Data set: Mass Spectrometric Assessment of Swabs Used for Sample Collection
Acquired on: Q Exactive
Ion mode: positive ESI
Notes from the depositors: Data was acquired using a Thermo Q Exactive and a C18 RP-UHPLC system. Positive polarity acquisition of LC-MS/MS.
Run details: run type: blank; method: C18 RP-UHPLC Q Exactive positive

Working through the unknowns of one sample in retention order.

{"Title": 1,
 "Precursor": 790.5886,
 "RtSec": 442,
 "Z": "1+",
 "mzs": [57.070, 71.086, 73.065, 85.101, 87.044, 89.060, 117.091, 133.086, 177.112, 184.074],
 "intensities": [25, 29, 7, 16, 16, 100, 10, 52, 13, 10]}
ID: Ion C39H84NO14+, likely [M+NH4]+ of C39H80O14; structure open. Likely class: Organooxygen compounds.
Candidates for C39H80O14 [M+NH4]+, with the chance of each: CCCCCCCCCCCCCOCCOCCOCCOCCOCCOCCOCCOCCOCCOCCOCCOCCOCCO, p=26%; CC(C)CCCCCCCCCCOCCOCCOCCOCCOCCOCCOCCOCCOCCOCCOCCOCCOCCO, p=5%; none of these, p=69%
Peak formulas, by exact mass: 177.112: C8H17O4+; 133.086: C6H13O3+; 117.091: C6H13O2+; 89.060: C4H9O2+; 87.044: C4H7O2+; 85.101: C6H13+; 73.065: C4H9O+; 71.086: C5H11+; 57.070: C4H9+

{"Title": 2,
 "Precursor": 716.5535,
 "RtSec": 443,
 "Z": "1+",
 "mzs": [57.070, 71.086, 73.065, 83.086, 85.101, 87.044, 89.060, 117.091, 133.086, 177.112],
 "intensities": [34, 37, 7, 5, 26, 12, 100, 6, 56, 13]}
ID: [M+NH4]+ of C36H74O12; a weak lead is CCCCCCCCCCCCCCOCCOCCOCCOCCOCCOCCOCCOCCOCCOCCOCCO or something close to it. Likely class: Organooxygen compounds.
Candidates for C36H74O12 [M+NH4]+, with the chance of each: CCCCCCCCCCCCCCOCCOCCOCCOCCOCCOCCOCCOCCOCCOCCOCCO, p=57%; none of these, p=43%
Peak formulas, by exact mass: 177.112: C8H17O4+; 133.086: C6H13O3+; 117.091: C6H13O2+; 89.060: C4H9O2+; 87.044: C4H7O2+; 85.101: C6H13+; 83.086: C6H11+; 73.065: C4H9O+; 71.086: C5H11+; 57.070: C4H9+

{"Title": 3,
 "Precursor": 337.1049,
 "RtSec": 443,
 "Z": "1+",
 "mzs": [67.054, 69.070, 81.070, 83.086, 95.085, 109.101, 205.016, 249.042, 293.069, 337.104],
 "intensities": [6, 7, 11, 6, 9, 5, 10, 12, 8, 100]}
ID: Ion C18H18NaO5+, likely [M+Na]+ of C18H18O5; structure open. This scan alone may not settle the call.
Peak formulas, by exact mass: 337.104: C18H18NaO5+ precursor; 109.101: C8H13+; 95.085: C7H11+; 83.086: C6H11+; 81.070: C6H9+; 69.070: C5H9+; 67.054: C5H7+

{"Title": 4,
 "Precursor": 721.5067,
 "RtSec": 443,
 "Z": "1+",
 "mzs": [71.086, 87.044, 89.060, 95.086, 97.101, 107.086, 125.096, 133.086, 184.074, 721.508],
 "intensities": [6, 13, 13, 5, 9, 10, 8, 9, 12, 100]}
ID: Fragments with one fitting formula: 133.086 C6H13O3+, 107.086 C8H11+, 97.101 C7H13+, 95.086 C7H11+, 89.060 C4H9O2+, 87.044 C4H7O2+, 71.086 C5H11+. Often a marker: 133.086 (polyethylene glycol unit), 89.060 (polyethylene glycol unit); isomers are possible. Formula candidates: C38H73O12+, score 0.25.

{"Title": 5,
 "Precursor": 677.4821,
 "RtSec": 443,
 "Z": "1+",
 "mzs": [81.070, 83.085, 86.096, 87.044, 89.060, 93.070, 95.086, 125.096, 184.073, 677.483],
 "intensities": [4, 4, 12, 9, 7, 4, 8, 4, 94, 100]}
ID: Fragments with one fitting formula: 95.086 C7H11+, 89.060 C4H9O2+, 87.044 C4H7O2+, 86.096 C5H12N+.

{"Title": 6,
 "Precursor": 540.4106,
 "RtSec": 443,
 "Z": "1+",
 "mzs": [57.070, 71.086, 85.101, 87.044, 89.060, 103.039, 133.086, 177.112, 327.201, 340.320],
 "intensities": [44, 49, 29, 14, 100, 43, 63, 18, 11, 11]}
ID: [M+NH4]+ of C27H54O9; a weak lead is CCCCCCCCCCCCCOCCOCCOCCOCCOCCOCCOCC(=O)O or something close to it. Likely class: Carboxylic acids and derivatives.
Candidates for C27H54O9 [M+NH4]+, with the chance of each: CCCCCCCCCCCCCOCCOCCOCCOCCOCCOCCOCC(=O)O, p=66%; none of these, p=34%
Peak formulas, by exact mass: 327.201: C14H31O8+; 177.112: C8H17O4+; 133.086: C6H13O3+; 103.039: C4H7O3+; 89.060: C4H9O2+; 87.044: C4H7O2+; 85.101: C6H13+; 71.086: C5H11+; 57.070: C4H9+

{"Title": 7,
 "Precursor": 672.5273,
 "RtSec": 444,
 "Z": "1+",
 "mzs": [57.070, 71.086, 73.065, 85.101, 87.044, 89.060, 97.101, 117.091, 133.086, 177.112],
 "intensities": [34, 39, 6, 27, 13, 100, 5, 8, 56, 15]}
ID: [M+NH4]+ of C34H70O11; a weak lead is CCCCCCCCCCCCCCOCCOCCOCCOCCOCCOCCOCCOCCOCCOCCO or something close to it. Likely class: Organooxygen compounds.
Candidates for C34H70O11 [M+NH4]+, with the chance of each: CCCCCCCCCCCCCCOCCOCCOCCOCCOCCOCCOCCOCCOCCOCCO, p=60%; none of these, p=40%
Peak formulas, by exact mass: 177.112: C8H17O4+; 133.086: C6H13O3+; 117.091: C6H13O2+; 97.101: C7H13+; 89.060: C4H9O2+; 87.044: C4H7O2+; 85.101: C6H13+; 73.065: C4H9O+; 71.086: C5H11+; 57.070: C4H9+

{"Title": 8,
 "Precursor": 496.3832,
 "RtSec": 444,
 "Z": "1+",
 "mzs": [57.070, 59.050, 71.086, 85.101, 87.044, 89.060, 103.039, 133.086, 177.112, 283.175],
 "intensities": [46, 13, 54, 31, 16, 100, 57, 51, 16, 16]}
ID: [M+NH4]+ of C25H50O8; a weak lead is CCCCCCCCCCCCCOCCOCCOCCOCCOCCOCC(=O)O or something close to it. Likely class: Carboxylic acids and derivatives.
Candidates for C25H50O8 [M+NH4]+, with the chance of each: CCCCCCCCCCCCCOCCOCCOCCOCCOCCOCC(=O)O, p=59%; none of these, p=41%
Peak formulas, by exact mass: 283.175: C12H27O7+; 177.112: C8H17O4+; 133.086: C6H13O3+; 103.039: C4H7O3+; 89.060: C4H9O2+; 87.044: C4H7O2+; 85.101: C6H13+; 71.086: C5H11+; 59.050: C3H7O+; 57.070: C4H9+

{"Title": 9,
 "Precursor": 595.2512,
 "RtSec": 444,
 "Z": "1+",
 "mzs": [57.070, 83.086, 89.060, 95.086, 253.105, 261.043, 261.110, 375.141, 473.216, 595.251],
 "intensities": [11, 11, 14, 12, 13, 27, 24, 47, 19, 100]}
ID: Fragments with one fitting formula: 95.086 C7H11+, 89.060 C4H9O2+, 83.086 C6H11+, 57.070 C4H9+. Often a marker: 89.060 (polyethylene glycol unit); isomers are possible.

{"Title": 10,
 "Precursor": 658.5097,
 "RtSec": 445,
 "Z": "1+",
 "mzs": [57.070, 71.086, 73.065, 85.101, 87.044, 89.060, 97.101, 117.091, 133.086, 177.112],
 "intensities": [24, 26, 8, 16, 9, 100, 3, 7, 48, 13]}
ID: [M+NH4]+ of C33H68O11; a weak lead is C13-Alcohol-10-ethoxylate, CCCCCCCCCCCCCOCCOCCOCCOCCOCCOCCOCCOCCOCCOCCO or something close to it. Likely class: Organooxygen compounds.
Candidates for C33H68O11 [M+NH4]+, with the chance of each: C13-Alcohol-10-ethoxylate, CCCCCCCCCCCCCOCCOCCOCCOCCOCCOCCOCCOCCOCCOCCO, p=38%; CC(C)CCCCCCCCCCOCCOCCOCCOCCOCCOCCOCCOCCOCCOCCO, p=4%; none of these, p=58%
Peak formulas, by exact mass: 177.112: C8H17O4+; 133.086: C6H13O3+; 117.091: C6H13O2+; 89.060: C4H9O2+; 87.044: C4H7O2+; 85.101: C6H13+; 73.065: C4H9O+; 71.086: C5H11+; 57.070: C4H9+

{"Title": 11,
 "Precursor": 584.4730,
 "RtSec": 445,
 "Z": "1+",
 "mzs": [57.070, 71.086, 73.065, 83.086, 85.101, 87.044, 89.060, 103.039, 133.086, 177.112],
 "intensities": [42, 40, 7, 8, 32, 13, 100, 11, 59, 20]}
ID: [M+NH4]+ of C30H62O9; a weak lead is CCCCCCCCCCCCCCOCCOCCOCCOCCOCCOCCOCCOCCO or something close to it. Likely class: Organooxygen compounds.
Candidates for C30H62O9 [M+NH4]+, with the chance of each: CCCCCCCCCCCCCCOCCOCCOCCOCCOCCOCCOCCOCCO, p=51%; none of these, p=49%
Peak formulas, by exact mass: 177.112: C8H17O4+; 133.086: C6H13O3+; 103.039: C4H7O3+; 89.060: C4H9O2+; 87.044: C4H7O2+; 85.101: C6H13+; 83.086: C6H11+; 73.065: C4H9O+; 71.086: C5H11+; 57.070: C4H9+

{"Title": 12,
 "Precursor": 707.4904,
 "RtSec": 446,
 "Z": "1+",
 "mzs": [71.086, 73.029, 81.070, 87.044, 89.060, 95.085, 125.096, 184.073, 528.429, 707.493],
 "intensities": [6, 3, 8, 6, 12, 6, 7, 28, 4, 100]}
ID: Fragments with one fitting formula: 95.085 C7H11+, 89.060 C4H9O2+, 87.044 C4H7O2+, 81.070 C6H9+, 73.029 C3H5O2+, 71.086 C5H11+. Often a marker: 89.060 (polyethylene glycol unit); isomers are possible.

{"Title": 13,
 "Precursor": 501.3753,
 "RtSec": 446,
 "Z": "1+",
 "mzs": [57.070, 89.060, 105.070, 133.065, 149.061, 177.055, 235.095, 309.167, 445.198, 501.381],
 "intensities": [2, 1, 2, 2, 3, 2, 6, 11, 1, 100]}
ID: Fragments with one fitting formula: 105.070 C8H9+, 89.060 C4H9O2+, 57.070 C4H9+.

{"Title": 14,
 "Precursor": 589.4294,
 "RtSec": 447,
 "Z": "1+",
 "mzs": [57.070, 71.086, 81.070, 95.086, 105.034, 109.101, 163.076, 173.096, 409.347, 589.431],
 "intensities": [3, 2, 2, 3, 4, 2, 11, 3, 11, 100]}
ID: Ion C30H62NaO9+, likely [M+Na]+ of C30H62O9; structure open. Likely class: Organooxygen compounds. Another ion of the same compound would help confirm this.
Peak formulas, by exact mass: 589.431: C30H62NaO9+ precursor; 173.096: C12H13O+; 163.076: C10H11O2+; 109.101: C8H13+; 105.034: C7H5O+; 95.086: C7H11+; 81.070: C6H9+; 71.086: C5H11+; 57.070: C4H9+

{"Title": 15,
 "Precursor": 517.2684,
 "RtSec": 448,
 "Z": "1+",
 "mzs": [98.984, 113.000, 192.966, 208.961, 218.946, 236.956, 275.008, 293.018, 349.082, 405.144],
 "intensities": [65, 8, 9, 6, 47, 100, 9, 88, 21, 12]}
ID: Formula candidates: C22H47O9P2+, score 0.13.

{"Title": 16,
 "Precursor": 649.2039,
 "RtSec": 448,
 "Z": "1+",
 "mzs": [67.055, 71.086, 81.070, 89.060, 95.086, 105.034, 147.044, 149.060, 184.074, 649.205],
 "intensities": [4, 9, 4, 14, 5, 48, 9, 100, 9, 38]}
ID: Fragments with one fitting formula: 95.086 C7H11+, 89.060 C4H9O2+, 71.086 C5H11+. Formula candidates: C20H41O23+, score 0.19; C31H38O13P+, score 0.17; C21H37N4O19+, score 0.11.

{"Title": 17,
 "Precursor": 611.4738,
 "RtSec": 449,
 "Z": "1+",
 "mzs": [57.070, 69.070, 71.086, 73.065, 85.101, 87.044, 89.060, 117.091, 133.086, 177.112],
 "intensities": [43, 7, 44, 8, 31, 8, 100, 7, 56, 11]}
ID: [M+H]+ of C32H66O10; a weak lead is CCCCCCCCCCCCCCOCCOCCOCCOCCOCCOCCOCCOCCOCCO or something close to it. Likely class: Organooxygen compounds.
Candidates for C32H66O10 [M+H]+, with the chance of each: CCCCCCCCCCCCCCOCCOCCOCCOCCOCCOCCOCCOCCOCCO, p=55%; none of these, p=45%
Peak formulas, by exact mass: 177.112: C8H17O4+; 133.086: C6H13O3+; 117.091: C6H13O2+; 89.060: C4H9O2+; 87.044: C4H7O2+; 85.101: C6H13+; 73.065: C4H9O+; 71.086: C5H11+; 69.070: C5H9+; 57.070: C4H9+

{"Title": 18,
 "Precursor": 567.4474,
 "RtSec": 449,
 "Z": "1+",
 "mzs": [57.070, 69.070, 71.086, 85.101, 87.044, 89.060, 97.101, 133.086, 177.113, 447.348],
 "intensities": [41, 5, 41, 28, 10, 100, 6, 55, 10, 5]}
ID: [M+H]+ of C30H62O9; a weak lead is CCCCCCCCCCCCCCOCCOCCOCCOCCOCCOCCOCCOCCO or something close to it. Likely class: Organooxygen compounds.
Candidates for C30H62O9 [M+H]+, with the chance of each: CCCCCCCCCCCCCCOCCOCCOCCOCCOCCOCCOCCOCCO, p=51%; none of these, p=49%
Peak formulas, by exact mass: 177.113: C8H17O4+; 133.086: C6H13O3+; 97.101: C7H13+; 89.060: C4H9O2+; 87.044: C4H7O2+; 85.101: C6H13+; 71.086: C5H11+; 69.070: C5H9+; 57.070: C4H9+

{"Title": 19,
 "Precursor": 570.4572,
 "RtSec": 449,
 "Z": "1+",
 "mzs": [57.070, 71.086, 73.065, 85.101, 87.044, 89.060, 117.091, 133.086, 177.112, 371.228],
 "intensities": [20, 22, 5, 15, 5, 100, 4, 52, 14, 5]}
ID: [M+NH4]+ of C29H60O9; a weak lead is CCCCCCCCCCCCCOCCOCCOCCOCCOCCOCCOCCOCCO or something close to it. Likely class: Organooxygen compounds.
Candidates for C29H60O9 [M+NH4]+, with the chance of each: CCCCCCCCCCCCCOCCOCCOCCOCCOCCOCCOCCOCCO, p=41%; CC(C)CCCCCCCCCCOCCOCCOCCOCCOCCOCCOCCOCCO, p=10%; none of these, p=49%
Peak formulas, by exact mass: 371.228: C16H35O9+; 177.112: C8H17O4+; 133.086: C6H13O3+; 117.091: C6H13O2+; 89.060: C4H9O2+; 87.044: C4H7O2+; 85.101: C6H13+; 73.065: C4H9O+; 71.086: C5H11+; 57.070: C4H9+

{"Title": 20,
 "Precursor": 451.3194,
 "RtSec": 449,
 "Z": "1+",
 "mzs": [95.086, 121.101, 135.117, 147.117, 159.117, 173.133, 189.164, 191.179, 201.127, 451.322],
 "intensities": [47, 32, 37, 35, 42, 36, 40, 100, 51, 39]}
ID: Ion formula probably C28H44NaO3+. Another ion of the same compound would help confirm this.
Peak formulas, by exact mass: 451.322: C28H44NaO3+ precursor; 201.127: C14H17O+; 191.179: C14H23+; 189.164: C14H21+; 173.133: C13H17+; 159.117: C12H15+; 147.117: C11H15+; 135.117: C10H15+; 121.101: C9H13+; 95.086: C7H11+

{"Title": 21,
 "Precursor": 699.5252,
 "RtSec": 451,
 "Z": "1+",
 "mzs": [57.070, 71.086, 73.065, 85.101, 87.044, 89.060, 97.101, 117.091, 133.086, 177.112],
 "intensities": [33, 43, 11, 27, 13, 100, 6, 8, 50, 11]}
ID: [M+H]+ of C36H74O12; a weak lead is CCCCCCCCCCCCCCOCCOCCOCCOCCOCCOCCOCCOCCOCCOCCOCCO or something close to it. Likely class: Organooxygen compounds.
Candidates for C36H74O12 [M+H]+, with the chance of each: CCCCCCCCCCCCCCOCCOCCOCCOCCOCCOCCOCCOCCOCCOCCOCCO, p=54%; CCCCCCCCCCCCOCCCCOCCOCCOCCOCCOCCOCCOCCOCCOCCOCCO, p=4%; none of these, p=42%
Peak formulas, by exact mass: 177.112: C8H17O4+; 133.086: C6H13O3+; 117.091: C6H13O2+; 97.101: C7H13+; 89.060: C4H9O2+; 87.044: C4H7O2+; 85.101: C6H13+; 73.065: C4H9O+; 71.086: C5H11+; 57.070: C4H9+

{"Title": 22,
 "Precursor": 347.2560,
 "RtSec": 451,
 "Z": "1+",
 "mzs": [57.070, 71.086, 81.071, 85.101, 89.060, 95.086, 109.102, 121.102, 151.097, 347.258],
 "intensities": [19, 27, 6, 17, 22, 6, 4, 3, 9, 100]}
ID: Fragments with one fitting formula: 121.102 C9H13+, 109.102 C8H13+, 95.086 C7H11+, 89.060 C4H9O2+, 85.101 C6H13+, 81.071 C6H9+, 71.086 C5H11+, 57.070 C4H9+. Often a marker: 89.060 (polyethylene glycol unit); isomers are possible. Formula candidates: C22H35O3+, score 0.29.

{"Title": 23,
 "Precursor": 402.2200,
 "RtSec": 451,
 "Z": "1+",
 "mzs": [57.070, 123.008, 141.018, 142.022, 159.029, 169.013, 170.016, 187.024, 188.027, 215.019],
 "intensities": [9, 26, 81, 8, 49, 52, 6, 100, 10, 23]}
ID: Fragments with one fitting formula: 57.070 C4H9+.

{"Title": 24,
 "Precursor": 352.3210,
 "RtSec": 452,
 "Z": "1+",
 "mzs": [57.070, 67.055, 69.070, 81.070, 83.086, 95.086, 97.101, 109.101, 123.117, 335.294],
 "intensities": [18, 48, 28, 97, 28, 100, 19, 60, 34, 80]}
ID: A weak lead: FA 22:3, C22H38O2, [M+NH4]+.
Peak formulas, by exact mass: 335.294: C22H39O2+ loss of NH3; 123.117: C9H15+; 109.101: C8H13+; 97.101: C7H13+; 95.086: C7H11+; 83.086: C6H11+; 81.070: C6H9+; 69.070: C5H9+; 67.055: C5H7+; 57.070: C4H9+

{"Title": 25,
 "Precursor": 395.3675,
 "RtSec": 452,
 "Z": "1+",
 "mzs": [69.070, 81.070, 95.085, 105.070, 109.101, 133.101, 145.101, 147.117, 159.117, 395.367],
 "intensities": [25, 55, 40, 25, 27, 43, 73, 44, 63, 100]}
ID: Ion C29H47+, likely [M+H-2H2O]+ of C29H50O2; structure open. Likely class: Steroids and steroid derivatives.
Peak formulas, by exact mass: 395.367: C29H47+ precursor; 159.117: C12H15+; 147.117: C11H15+; 145.101: C11H13+; 133.101: C10H13+; 109.101: C8H13+; 105.070: C8H9+; 95.085: C7H11+; 81.070: C6H9+; 69.070: C5H9+

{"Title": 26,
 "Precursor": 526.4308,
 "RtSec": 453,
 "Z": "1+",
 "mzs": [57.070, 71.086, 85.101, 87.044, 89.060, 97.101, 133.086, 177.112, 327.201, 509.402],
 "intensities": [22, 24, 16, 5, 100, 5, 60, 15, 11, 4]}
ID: [M+NH4]+ of C27H56O8; a weak lead is CCCCCCCCCCCCCOCCOCCOCCOCCOCCOCCOCCO or something close to it. Likely class: Organooxygen compounds.
Candidates for C27H56O8 [M+NH4]+, with the chance of each: CCCCCCCCCCCCCOCCOCCOCCOCCOCCOCCOCCO, p=68%; CC(C)CCCCCCCCCCOCCOCCOCCOCCOCCOCCOCCO, p=4%; none of these, p=28%
Peak formulas, by exact mass: 327.201: C14H31O8+; 97.101: C7H13+; 87.044: C4H7O2+; 85.101: C6H13+; 71.086: C5H11+; 57.070: C4H9+

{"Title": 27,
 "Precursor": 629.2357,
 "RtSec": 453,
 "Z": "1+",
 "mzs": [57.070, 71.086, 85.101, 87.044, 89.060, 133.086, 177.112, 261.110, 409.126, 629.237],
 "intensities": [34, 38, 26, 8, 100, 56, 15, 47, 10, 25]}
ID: Fragments with one fitting formula: 133.086 C6H13O3+, 89.060 C4H9O2+, 87.044 C4H7O2+, 85.101 C6H13+, 71.086 C5H11+, 57.070 C4H9+. Often a marker: 133.086 (polyethylene glycol unit), 89.060 (polyethylene glycol unit); isomers are possible. Formula candidates: C29H42O13P+, score 0.17.

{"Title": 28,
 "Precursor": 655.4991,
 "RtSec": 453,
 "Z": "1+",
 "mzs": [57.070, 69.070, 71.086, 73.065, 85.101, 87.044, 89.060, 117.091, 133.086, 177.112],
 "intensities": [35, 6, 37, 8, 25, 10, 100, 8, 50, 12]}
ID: [M+H]+ of C34H70O11; a weak lead is CCCCCCCCCCCCCCOCCOCCOCCOCCOCCOCCOCCOCCOCCOCCO or something close to it. Likely class: Organooxygen compounds.
Candidates for C34H70O11 [M+H]+, with the chance of each: CCCCCCCCCCCCCCOCCOCCOCCOCCOCCOCCOCCOCCOCCOCCO, p=68%; none of these, p=32%
Peak formulas, by exact mass: 177.112: C8H17O4+; 133.086: C6H13O3+; 117.091: C6H13O2+; 89.060: C4H9O2+; 87.044: C4H7O2+; 85.101: C6H13+; 73.065: C4H9O+; 71.086: C5H11+; 69.070: C5H9+; 57.070: C4H9+

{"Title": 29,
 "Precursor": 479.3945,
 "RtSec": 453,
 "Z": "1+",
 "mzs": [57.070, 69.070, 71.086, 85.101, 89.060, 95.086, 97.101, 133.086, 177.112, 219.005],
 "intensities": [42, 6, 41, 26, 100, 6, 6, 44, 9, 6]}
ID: [M+H]+ of C26H54O7; a weak lead is 3,6,9,12,15,18-Hexaoxadotriacontan-1-ol, CCCCCCCCCCCCCCOCCOCCOCCOCCOCCOCCO or something close to it. Likely class: Organooxygen compounds.
Candidates for C26H54O7 [M+H]+, with the chance of each: 3,6,9,12,15,18-Hexaoxadotriacontan-1-ol, CCCCCCCCCCCCCCOCCOCCOCCOCCOCCOCCO, p=65%; none of these, p=35%
Peak formulas, by exact mass: 97.101: C7H13+; 95.086: C7H11+; 85.101: C6H13+; 71.086: C5H11+; 69.070: C5H9+; 57.070: C4H9+

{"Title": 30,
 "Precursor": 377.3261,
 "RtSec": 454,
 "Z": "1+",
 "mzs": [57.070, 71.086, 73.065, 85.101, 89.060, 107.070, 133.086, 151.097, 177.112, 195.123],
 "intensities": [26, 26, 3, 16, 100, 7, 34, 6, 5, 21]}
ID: [M+H]+ of C21H44O5; a weak lead is 2-[2-[2-(2-tridecoxyethoxy)ethoxy]ethoxy]ethanol, CCCCCCCCCCCCCOCCOCCOCCOCCO or something close to it. Likely class: Organooxygen compounds.
Candidates for C21H44O5 [M+H]+, with the chance of each: 2-[2-[2-(2-tridecoxyethoxy)ethoxy]ethoxy]ethanol, CCCCCCCCCCCCCOCCOCCOCCOCCO, p=58%; none of these, p=42%
Peak formulas, by exact mass: 195.123: C8H19O5+; 151.097: C6H15O4+; 107.070: C4H11O3+; 85.101: C6H13+; 71.086: C5H11+; 57.070: C4H9+

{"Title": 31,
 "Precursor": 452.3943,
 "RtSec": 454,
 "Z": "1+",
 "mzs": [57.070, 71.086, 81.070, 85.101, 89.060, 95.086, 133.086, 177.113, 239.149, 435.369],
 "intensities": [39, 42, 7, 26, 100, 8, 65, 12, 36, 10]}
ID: [M+NH4]+ of C24H50O6; a weak lead is CCCCCCCCCCCCCCOCCOCCOCCOCCOCCO or something close to it. Likely class: Organooxygen compounds.
Candidates for C24H50O6 [M+NH4]+, with the chance of each: CCCCCCCCCCCCCCOCCOCCOCCOCCOCCO, p=54%; none of these, p=46%
Peak formulas, by exact mass: 435.369: C24H51O6+ loss of NH3; 239.149: C10H23O6+; 95.086: C7H11+; 85.101: C6H13+; 81.070: C6H9+; 71.086: C5H11+; 57.070: C4H9+

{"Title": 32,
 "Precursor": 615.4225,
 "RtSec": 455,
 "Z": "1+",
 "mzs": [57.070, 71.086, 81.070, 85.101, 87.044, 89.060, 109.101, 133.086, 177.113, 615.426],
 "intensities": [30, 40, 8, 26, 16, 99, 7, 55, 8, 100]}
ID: Ion C35H60NaO7+, likely [M+Na]+ of C35H60O7; structure open. This scan alone may not settle the call.
Peak formulas, by exact mass: 615.426: C35H60NaO7+ precursor; 109.101: C8H13+; 87.044: C4H7O2+; 85.101: C6H13+; 81.070: C6H9+; 71.086: C5H11+; 57.070: C4H9+

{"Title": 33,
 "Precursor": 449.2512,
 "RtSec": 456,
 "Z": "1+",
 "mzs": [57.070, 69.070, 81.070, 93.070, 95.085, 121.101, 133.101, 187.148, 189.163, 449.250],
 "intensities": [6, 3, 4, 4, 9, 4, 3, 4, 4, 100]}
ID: Fragments with one fitting formula: 133.101 C10H13+, 121.101 C9H13+, 95.085 C7H11+, 93.070 C7H9+, 81.070 C6H9+, 69.070 C5H9+, 57.070 C4H9+. Formula candidates: C23H38NaO7+, score 0.17; C25H37O7+, score 0.16.

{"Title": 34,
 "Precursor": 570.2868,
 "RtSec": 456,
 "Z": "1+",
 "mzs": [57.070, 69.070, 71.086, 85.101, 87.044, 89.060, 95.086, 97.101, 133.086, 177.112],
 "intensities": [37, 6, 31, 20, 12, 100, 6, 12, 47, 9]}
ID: Ion formula probably C27H44N3O8S+. The call may need more than this one scan.
Peak formulas, by exact mass: 97.101: C7H13+; 95.086: C7H11+; 87.044: C4H7O2+; 85.101: C6H13+; 71.086: C5H11+; 69.070: C5H9+; 57.070: C4H9+
